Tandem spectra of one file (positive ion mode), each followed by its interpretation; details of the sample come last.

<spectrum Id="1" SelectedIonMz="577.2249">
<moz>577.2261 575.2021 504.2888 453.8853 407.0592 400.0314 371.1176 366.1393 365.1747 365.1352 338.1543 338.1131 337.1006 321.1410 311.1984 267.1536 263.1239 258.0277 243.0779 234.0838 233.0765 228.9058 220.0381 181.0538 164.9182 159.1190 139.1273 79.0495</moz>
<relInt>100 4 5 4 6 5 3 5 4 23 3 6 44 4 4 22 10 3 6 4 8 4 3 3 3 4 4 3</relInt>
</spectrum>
The ion is C27H38NaO12+. This ion alone may not settle the call. Observed at 3.7 min.

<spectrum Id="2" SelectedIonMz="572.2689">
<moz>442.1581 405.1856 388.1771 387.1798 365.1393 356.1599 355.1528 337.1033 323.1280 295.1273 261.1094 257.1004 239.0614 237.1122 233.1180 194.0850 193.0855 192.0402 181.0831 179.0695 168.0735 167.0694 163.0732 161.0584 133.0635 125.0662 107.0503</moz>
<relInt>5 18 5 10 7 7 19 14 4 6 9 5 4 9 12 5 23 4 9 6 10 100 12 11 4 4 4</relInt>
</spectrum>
[M+NH4]+ of C27H38O12; a weak lead is Ssioriside, COc1cc(CC(CO)C(COC2OCC(O)C(O)C2O)Cc2cc(OC)c(O)c(OC)c2)cc(OC)c1O or something close to it. Class: Lignan glycosides. (p = 0.51). Observed at 3.8 min.
Peak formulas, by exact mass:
257.1004 = C12H17O6+
237.1122 = C13H17O4+
193.0855 = C11H13O3+
179.0695 = C10H11O3+
167.0694 = C9H11O3+
161.0584 = C10H9O2+
133.0635 = C9H9O+
Chance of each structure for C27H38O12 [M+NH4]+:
Ssioriside, COc1cc(CC(CO)C(COC2OCC(O)C(O)C2O)Cc2cc(OC)c(O)c(OC)c2)cc(OC)c1O 0.37
not listed 0.63

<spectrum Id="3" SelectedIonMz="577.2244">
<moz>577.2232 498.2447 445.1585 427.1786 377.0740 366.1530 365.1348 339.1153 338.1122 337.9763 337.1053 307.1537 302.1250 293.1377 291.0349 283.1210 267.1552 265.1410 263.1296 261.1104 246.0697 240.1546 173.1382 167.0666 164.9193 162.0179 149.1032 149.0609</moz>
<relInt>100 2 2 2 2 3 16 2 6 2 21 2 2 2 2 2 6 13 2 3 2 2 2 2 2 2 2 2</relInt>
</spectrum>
[M+Na]+ of C27H38O12; a weak lead is Ssioriside, COc1cc(CC(CO)C(COC2OCC(O)C(O)C2O)Cc2cc(OC)c(O)c(OC)c2)cc(OC)c1O or something close to it. Class: Lignan glycosides. This ion alone may not settle the call. (p = 0.51). Observed at 3.8 min.
Peak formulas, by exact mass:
577.2232 = C27H38NaO12+ (precursor)
365.1348 = C20H22NaO5+
338.1122 = C18H19NaO5+•
337.1053 = C18H18NaO5+
307.1537 = C17H23O5+
293.1377 = C16H21O5+
291.0349 = C10H11O10+
267.1552 = C13H24NaO4+
265.1410 = C13H22NaO4+
261.1104 = C15H17O4+
167.0666 = C7H12NaO3+

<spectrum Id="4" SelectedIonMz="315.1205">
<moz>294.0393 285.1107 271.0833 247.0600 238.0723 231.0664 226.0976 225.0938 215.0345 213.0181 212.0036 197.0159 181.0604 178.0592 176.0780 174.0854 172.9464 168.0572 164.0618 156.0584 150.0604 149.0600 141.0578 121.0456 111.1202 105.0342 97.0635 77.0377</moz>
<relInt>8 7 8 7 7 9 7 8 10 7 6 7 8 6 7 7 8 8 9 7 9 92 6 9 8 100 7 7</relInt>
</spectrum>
Tentative composition C18H19O5+. Observed at 3.8 min.

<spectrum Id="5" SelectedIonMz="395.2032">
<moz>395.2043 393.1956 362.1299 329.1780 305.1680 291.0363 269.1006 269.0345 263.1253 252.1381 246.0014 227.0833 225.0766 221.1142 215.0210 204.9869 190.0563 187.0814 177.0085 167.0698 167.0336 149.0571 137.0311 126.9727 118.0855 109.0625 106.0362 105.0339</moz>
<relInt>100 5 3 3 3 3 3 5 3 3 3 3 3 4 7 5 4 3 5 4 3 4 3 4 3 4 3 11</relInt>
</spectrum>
The ion is C19H32NaO7+. This ion alone may not settle the call. Observed at 3.9 min.

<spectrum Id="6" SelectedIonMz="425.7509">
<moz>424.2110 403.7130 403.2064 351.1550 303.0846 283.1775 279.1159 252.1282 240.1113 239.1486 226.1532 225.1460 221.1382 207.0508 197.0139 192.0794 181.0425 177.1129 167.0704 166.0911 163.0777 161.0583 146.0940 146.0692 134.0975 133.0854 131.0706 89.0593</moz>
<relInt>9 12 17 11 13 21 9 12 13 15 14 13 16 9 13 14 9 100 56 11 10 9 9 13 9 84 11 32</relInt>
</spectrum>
By mass alone: 167.0704 C9H11O3+, 131.0706 C6H11O3+, 89.0593 C4H9O2+. Commonly read as 89.0593 (polyethylene glycol unit), though other structures fit. Formula: undetermined. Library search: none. Observed at 3.9 min.

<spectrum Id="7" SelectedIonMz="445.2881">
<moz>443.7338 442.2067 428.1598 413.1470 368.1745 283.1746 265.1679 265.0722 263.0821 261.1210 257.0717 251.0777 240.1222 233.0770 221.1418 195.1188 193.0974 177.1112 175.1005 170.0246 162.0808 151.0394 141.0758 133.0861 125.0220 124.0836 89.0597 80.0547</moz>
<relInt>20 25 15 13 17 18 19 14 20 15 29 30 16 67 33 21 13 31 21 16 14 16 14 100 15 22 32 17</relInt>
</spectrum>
By mass alone: 133.0861 C6H13O3+, 89.0597 C4H9O2+. Commonly read as 133.0861 (polyethylene glycol unit), 89.0597 (polyethylene glycol unit), though other structures fit. Formula: undetermined. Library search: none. Observed at 3.9 min.

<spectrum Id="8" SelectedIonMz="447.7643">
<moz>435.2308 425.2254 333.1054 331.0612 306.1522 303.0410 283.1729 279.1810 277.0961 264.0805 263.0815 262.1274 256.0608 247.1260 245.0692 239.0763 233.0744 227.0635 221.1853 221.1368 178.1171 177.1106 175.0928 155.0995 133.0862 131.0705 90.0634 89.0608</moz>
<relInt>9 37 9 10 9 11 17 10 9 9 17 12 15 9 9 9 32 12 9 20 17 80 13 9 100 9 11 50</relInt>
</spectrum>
By mass alone: 133.0862 C6H13O3+, 131.0705 C6H11O3+. Commonly read as 133.0862 (polyethylene glycol unit), though other structures fit. Formula: undetermined. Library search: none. Observed at 3.9 min.

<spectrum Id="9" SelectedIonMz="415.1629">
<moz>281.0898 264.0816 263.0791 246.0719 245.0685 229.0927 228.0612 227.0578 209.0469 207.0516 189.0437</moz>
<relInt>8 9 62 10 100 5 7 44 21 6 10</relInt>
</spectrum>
Formula candidates: C17H27N4O6S+ 0.11. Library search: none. Observed at 4.0 min.

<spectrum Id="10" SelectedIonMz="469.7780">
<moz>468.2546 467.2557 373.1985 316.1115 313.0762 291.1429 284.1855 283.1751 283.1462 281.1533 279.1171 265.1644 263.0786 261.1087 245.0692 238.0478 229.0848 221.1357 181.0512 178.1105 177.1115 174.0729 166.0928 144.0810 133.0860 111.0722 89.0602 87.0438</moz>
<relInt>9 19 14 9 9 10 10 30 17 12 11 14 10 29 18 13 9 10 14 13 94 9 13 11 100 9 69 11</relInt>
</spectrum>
By mass alone: 144.0810 C10H10N+, 133.0860 C6H13O3+, 89.0602 C4H9O2+, 87.0438 C4H7O2+. Commonly read as 133.0860 (polyethylene glycol unit), 89.0602 (polyethylene glycol unit), though other structures fit. Formula: undetermined. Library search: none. Observed at 4.0 min.

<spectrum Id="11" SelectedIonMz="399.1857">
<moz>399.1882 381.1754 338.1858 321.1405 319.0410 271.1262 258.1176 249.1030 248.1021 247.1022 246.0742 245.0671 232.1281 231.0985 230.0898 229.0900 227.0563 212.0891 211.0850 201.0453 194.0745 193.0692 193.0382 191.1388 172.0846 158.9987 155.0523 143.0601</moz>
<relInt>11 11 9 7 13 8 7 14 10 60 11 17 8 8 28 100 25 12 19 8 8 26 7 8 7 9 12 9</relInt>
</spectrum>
Losses from the precursor: H2O to 381.1754. By mass alone: 143.0601 C9H7N2+. Formula: undetermined. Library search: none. Observed at 4.0 min.

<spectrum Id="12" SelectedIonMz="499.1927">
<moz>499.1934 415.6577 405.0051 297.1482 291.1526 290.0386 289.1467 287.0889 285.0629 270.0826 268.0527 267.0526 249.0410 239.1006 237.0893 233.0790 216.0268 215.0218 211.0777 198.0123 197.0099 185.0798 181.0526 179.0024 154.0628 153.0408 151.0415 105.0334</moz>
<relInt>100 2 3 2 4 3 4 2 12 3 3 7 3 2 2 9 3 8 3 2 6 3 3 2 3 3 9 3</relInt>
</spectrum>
Tentative composition C25H32NaO9+. This ion alone may not settle the call. Observed at 4.1 min.

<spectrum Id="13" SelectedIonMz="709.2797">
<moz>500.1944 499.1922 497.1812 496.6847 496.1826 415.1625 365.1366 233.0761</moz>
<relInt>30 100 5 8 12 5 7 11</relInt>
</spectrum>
Formula candidates: C33H45N2O15+ 0.09. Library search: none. Observed at 4.2 min.

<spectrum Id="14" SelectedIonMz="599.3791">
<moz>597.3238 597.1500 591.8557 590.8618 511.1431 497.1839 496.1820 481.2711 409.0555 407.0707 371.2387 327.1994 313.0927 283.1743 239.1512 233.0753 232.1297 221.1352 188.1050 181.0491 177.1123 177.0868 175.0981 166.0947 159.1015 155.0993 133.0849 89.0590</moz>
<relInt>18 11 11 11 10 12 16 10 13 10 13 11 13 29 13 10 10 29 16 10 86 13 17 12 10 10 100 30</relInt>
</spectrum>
Tentative composition C32H55O10+. This scan alone may not settle the call. (p = 0.79). Observed at 4.2 min.
Peak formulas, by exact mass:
327.1994 = C14H31O8+
283.1743 = C12H27O7+
181.0491 = C9H9O4+
177.1123 = C8H17O4+
159.1015 = C8H15O3+
133.0849 = C6H13O3+
89.0590 = C4H9O2+

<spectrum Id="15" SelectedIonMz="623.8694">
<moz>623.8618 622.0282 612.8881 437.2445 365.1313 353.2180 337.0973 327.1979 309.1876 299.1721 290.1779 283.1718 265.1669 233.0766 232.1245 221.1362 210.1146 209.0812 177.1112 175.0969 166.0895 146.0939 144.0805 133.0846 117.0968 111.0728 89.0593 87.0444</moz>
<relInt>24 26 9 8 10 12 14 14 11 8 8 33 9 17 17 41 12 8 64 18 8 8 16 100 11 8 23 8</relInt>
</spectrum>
By mass alone: 144.0805 C10H10N+, 89.0593 C4H9O2+, 87.0444 C4H7O2+. Commonly read as 89.0593 (polyethylene glycol unit), though other structures fit. Formula: undetermined. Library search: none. Observed at 4.2 min.

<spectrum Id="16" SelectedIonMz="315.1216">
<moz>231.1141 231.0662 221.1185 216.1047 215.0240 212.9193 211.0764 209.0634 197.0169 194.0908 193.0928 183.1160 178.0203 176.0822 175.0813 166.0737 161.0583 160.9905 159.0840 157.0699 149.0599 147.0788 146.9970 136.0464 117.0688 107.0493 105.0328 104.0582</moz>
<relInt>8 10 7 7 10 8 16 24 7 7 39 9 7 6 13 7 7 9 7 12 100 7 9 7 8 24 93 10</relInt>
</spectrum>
Likely Diethylene glycol dibenzoate, O=C(OCCOCCOC(=O)c1ccccc1)c1ccccc1 or a close isomer (C18H18O5, [M+H]+). (p = 0.75). Observed at 4.3 min.
Peak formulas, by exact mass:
183.1160 = C14H15+
161.0583 = C10H9O2+
149.0599 = C9H9O2+
117.0688 = C9H9+
107.0493 = C7H7O+
105.0328 = C7H5O+
Chance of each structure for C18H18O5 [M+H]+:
Diethylene glycol dibenzoate, O=C(OCCOCCOC(=O)c1ccccc1)c1ccccc1 0.43
not listed 0.57

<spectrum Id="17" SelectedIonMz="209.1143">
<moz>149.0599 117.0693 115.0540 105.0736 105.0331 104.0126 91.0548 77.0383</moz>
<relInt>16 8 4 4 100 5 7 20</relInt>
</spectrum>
Tentative composition C10H18NaO3+. This scan alone may not settle the call. Observed at 4.4 min.

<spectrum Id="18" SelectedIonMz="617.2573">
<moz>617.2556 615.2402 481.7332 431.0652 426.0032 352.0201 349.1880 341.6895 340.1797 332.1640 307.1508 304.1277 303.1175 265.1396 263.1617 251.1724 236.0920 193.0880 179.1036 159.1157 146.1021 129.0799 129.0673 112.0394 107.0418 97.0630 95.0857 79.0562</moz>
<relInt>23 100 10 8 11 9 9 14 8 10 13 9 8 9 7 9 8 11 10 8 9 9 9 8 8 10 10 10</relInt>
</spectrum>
Tentative composition C30H42NaO12+. This scan alone may not settle the call. Observed at 4.5 min.

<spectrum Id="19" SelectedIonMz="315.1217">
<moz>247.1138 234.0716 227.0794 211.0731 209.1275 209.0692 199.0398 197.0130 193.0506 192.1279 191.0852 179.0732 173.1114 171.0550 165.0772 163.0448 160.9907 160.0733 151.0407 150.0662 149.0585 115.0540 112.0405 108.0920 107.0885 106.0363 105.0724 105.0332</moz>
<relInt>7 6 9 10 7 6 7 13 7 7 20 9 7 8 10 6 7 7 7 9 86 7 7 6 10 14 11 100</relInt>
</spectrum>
Likely Diethylene glycol dibenzoate, O=C(OCCOCCOC(=O)c1ccccc1)c1ccccc1 or a close isomer (C18H18O5, [M+H]+). Class: Benzene and substituted derivatives. (p = 0.75). Observed at 4.5 min.
Peak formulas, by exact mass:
191.0852 = C15H11+
149.0585 = C9H9O2+
115.0540 = C9H7+
105.0332 = C7H5O+
Chance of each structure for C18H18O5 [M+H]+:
Diethylene glycol dibenzoate, O=C(OCCOCCOC(=O)c1ccccc1)c1ccccc1 0.45
2-[2-(2-benzoyloxyethoxy)ethyl]benzoic acid, O=C(OCCOCCc1ccccc1C(=O)O)c1ccccc1 0.06
not listed 0.49

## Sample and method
Organism or sample type: Homo sapiens
MS platform: maXis
Study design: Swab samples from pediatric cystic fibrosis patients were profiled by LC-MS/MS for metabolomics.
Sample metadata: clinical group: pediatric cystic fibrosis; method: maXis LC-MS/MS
Dataset: Pediatric CF samples
